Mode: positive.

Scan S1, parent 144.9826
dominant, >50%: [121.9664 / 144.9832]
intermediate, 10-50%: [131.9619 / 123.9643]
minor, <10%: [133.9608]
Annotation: Reads as inorganic or metal-containing ion. Elutes at 480 s.

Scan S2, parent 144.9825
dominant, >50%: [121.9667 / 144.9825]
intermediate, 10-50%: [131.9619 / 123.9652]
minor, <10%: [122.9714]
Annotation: Reads as inorganic or metal-containing ion. Elutes at 481 s.

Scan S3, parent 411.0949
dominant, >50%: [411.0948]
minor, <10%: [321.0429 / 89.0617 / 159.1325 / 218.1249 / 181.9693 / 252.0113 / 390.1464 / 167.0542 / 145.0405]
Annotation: Tentative composition C22H16N2NaO5+. A better scan would help confirm this. Elutes at 481 s.

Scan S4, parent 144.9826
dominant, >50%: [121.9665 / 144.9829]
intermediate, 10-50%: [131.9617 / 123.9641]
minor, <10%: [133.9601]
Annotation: Tentative composition C5H2N2NaS+. A better scan would help confirm this. Much of the strong signal is not assigned to this ion. Elutes at 481 s.

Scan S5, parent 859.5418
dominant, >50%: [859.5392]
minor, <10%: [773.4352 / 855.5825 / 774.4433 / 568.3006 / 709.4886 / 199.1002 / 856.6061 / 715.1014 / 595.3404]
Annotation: Not annotated. Elutes at 486 s.

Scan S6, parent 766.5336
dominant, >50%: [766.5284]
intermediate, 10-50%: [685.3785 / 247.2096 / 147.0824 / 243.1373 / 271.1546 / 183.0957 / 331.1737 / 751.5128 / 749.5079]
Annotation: Tentative composition C39H76NO13+. A better scan would help confirm this. Elutes at 487 s.

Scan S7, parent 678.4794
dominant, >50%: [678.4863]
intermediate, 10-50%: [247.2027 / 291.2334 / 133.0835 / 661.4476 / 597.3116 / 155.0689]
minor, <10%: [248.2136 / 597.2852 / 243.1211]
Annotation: Neutral losses: NH3 to 661.4476. Elutes at 488 s.

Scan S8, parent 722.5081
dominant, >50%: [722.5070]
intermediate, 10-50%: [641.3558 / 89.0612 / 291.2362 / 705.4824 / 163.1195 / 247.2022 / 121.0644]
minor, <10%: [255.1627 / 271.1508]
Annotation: The ion is C37H72NO12+. A better scan would help confirm this. Elutes at 488 s.

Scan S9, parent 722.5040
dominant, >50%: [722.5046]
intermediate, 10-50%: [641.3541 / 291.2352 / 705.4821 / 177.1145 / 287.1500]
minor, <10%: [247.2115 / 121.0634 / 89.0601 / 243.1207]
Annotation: Tentative composition C37H72NO12+. Elutes at 489 s.

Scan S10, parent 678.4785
dominant, >50%: [678.4772 [precursor]]
intermediate, 10-50%: [597.3192 / 247.2048 [C17H27O+] / 661.4515 [C35H65O11+ (loss of NH3)] / 291.2313 [C19H31O2+] / 662.4615]
minor, <10%: [133.0852 [C6H13O3+] / 215.0852 [C17H11+] / 177.1140 / 89.0597 [C4H9O2+]]
Annotation: Tentative composition C35H68NO11+. Elutes at 490 s.

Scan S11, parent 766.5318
dominant, >50%: [766.5300 [precursor]]
intermediate, 10-50%: [89.0592 [C4H9O2+] / 133.0861 [C6H13O3+] / 247.2078 / 749.4982 [C39H73O13+ (loss of NH3)] / 685.3765 / 85.1015 [C6H13+] / 291.2285 [C19H31O2+] / 193.1218 [C12H17O2+] / 507.2916]
Annotation: Tentative composition C39H76NO13+. Elutes at 490 s.

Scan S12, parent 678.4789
dominant, >50%: [678.4782 [precursor]]
intermediate, 10-50%: [89.0594 [C4H9O2+] / 247.2042 [C17H27O+] / 661.4549 [C35H65O11+ (loss of NH3)] / 133.0841 / 291.2320 [C19H31O2+] / 662.4525 / 597.3193]
minor, <10%: [248.2094 / 287.1483 [C14H23O6+]]
Annotation: [M+NH4]+ of C35H64O11; a weak lead is CCCCCCCCCc1ccc(OCCOCCOCCOCCOCCOCCOCCOCCOCCOCCO)cc1 or something close to it. Elutes at 491 s.
Chance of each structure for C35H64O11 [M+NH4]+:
- CCCCCCCCCc1ccc(OCCOCCOCCOCCOCCOCCOCCOCCOCCOCCO)cc1, p=40%
- CCCCCCCCCc1ccccc1OCCOCCOCCOCCOCCOCCOCCOCCOCCOCCO, p=7%
- none of these, p=53%

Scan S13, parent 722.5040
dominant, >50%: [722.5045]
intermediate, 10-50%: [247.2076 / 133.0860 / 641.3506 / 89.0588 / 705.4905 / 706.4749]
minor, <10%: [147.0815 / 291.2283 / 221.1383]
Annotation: Tentative composition C37H72NO12+. A better scan would help confirm this. Elutes at 491 s.

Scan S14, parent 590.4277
dominant, >50%: [590.4257 [precursor]]
intermediate, 10-50%: [573.4003 [C31H57O9+ (loss of NH3)] / 133.0869 / 247.2050 [C17H27O+ (*CCOc1ccc(CCCCCCCCC)cc1)] / 89.0609 / 509.2751 / 447.2608 [C22H39O9+ (*c1ccc(OCCOCCOCCOCCOCCOCCOCCOCCO)cc1)] / 574.4022 / 165.0931]
minor, <10%: [85.1014 [C6H13+ (*CCCCCC)]]
Annotation: Likely CCCCCCCCCc1ccc(OCCOCCOCCOCCOCCOCCOCCOCCO)cc1 (C31H56O9, [M+NH4]+). Class: Phenol ethers. Elutes at 492 s.
Chance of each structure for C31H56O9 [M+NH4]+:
- CCCCCCCCCc1ccc(OCCOCCOCCOCCOCCOCCOCCOCCO)cc1, p=70%
- none of these, p=30%

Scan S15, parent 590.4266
dominant, >50%: [590.4253 [precursor] / 573.3962 [C31H57O9+ (loss of NH3)]]
intermediate, 10-50%: [291.2334 [C19H31O2+] / 89.0599 / 121.0642 [C8H9O+] / 247.2053 [C17H27O+] / 574.4037]
minor, <10%: [165.0913 [C10H13O2+] / 133.0848 / 147.0775]
Annotation: Tentatively CCCCCCCCCc1ccc(OCCOCCOCCOCCOCCOCCOCCOCCO)cc1 (C31H56O9, [M+NH4]+). Class: Phenol ethers. Elutes at 493 s.
Chance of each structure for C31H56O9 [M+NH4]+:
- CCCCCCCCCc1ccc(OCCOCCOCCOCCOCCOCCOCCOCCO)cc1, p=68%
- none of these, p=32%

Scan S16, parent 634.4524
dominant, >50%: [634.4526 [precursor]]
intermediate, 10-50%: [617.4243 [C33H61O10+ (loss of NH3)] / 133.0861 [C6H13O3+ (*CCOCCOCCO)]]
minor, <10%: [247.1967 / 171.0619 / 291.2276 / 135.0814 [C9H11O+] / 119.0891 / 215.0897 [C10H15O5+] / 248.2037]
Annotation: Likely Nonoxynol-9, CCCCCCCCCc1ccc(OCCOCCOCCOCCOCCOCCOCCOCCOCCO)cc1 (C33H60O10, [M+NH4]+). A better scan would help confirm this. Elutes at 493 s.
Chance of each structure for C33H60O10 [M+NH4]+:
- Nonoxynol-9, CCCCCCCCCc1ccc(OCCOCCOCCOCCOCCOCCOCCOCCOCCO)cc1, p=73%
- CCC(C)CCC(CC)c1ccc(OCCOCCOCCOCCOCCOCCOCCOCCOCCO)cc1, p=6%
- CCC(C)CC(C)(CC)c1ccc(OCCOCCOCCOCCOCCOCCOCCOCCOCCO)cc1, p=3%
- CCCCCCCCCc1ccccc1OCCOCCOCCOCCOCCOCCOCCOCCOCCO, p=3%
- none of these, p=15%

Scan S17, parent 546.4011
dominant, >50%: [546.4015 [precursor] / 529.3715 [C29H53O8+ (loss of NH3)] / 247.2057 [C17H27O+]]
intermediate, 10-50%: [89.0609 / 133.0865 / 403.2315 [C20H35O8+] / 291.2303 [C19H31O2+] / 530.3790 / 121.0713 / 335.2618]
Annotation: Ion C29H56NO8+, likely [M+NH4]+ of C29H52O8; structure open. Elutes at 494 s.
Chance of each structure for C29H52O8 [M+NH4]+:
- CCCCCCCCCc1ccc(OCCOCCOCCOCCOCCOCCOCCO)cc1, p=44%
- CCCCCCCCCc1ccccc1OCCOCCOCCOCCOCCOCCOCCO, p=4%
- none of these, p=52%

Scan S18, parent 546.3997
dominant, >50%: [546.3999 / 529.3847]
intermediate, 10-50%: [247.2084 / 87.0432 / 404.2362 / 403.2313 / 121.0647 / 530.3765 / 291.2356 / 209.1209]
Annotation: Tentative composition C29H56NO8+. A better scan would help confirm this. Much of the strong signal is not assigned to this ion. Elutes at 495 s.

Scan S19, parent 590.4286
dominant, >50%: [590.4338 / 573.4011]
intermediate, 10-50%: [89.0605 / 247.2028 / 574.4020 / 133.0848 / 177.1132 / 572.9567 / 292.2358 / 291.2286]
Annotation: Neutral losses: NH3 to 573.4011. Elutes at 496 s.

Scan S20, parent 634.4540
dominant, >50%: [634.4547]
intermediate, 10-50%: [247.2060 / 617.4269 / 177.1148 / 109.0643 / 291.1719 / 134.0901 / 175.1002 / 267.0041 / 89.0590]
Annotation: Tentative composition C33H64NO10+. Elutes at 496 s.

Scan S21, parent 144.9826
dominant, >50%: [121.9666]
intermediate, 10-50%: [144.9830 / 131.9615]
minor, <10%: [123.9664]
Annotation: Tentative composition C5H2N2NaS+. A better scan would help confirm this. Much of the strong signal is not assigned to this ion. Elutes at 499 s.

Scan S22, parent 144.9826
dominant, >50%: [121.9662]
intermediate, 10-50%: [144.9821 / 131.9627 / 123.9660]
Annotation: Tentative composition C5H2N2NaS+. A better scan would help confirm this. Much of the strong signal is not assigned to this ion. Elutes at 499 s.

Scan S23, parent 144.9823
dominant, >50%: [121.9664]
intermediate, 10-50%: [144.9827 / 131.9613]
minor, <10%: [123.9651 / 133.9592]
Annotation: Reads as inorganic or metal-containing ion. Elutes at 500 s.

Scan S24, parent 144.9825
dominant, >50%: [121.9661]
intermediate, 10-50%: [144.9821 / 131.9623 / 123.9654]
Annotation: Tentative composition C5H2N2NaS+. A better scan would help confirm this. Much of the strong signal is not assigned to this ion. Elutes at 501 s.

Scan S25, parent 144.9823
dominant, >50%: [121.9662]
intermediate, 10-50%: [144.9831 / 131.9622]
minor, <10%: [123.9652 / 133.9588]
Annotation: Reads as inorganic or metal-containing ion. Elutes at 501 s.

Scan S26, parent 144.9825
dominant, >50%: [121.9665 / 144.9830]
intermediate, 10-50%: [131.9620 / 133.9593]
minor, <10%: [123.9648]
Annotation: Reads as inorganic or metal-containing ion. Elutes at 502 s.

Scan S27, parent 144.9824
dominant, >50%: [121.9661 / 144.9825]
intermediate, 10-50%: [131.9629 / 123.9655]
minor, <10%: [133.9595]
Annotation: Reads as inorganic or metal-containing ion. Elutes at 503 s.

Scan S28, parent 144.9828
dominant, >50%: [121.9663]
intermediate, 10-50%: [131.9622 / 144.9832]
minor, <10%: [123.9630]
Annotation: Tentative composition C5H2N2NaS+. A better scan would help confirm this. Much of the strong signal is not assigned to this ion. Elutes at 504 s.

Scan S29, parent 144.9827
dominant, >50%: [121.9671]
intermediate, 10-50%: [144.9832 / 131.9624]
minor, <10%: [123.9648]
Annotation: Reads as inorganic or metal-containing ion. Elutes at 505 s.

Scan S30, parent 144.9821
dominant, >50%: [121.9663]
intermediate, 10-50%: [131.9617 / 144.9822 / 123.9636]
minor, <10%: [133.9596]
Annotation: Reads as inorganic or metal-containing ion. Elutes at 505 s.

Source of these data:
Organism or sample type: Citrus sinensis
Instrument: maXis 4G
Sample: strain: Valencia orange; extract: ethanol; material: leaf
Title: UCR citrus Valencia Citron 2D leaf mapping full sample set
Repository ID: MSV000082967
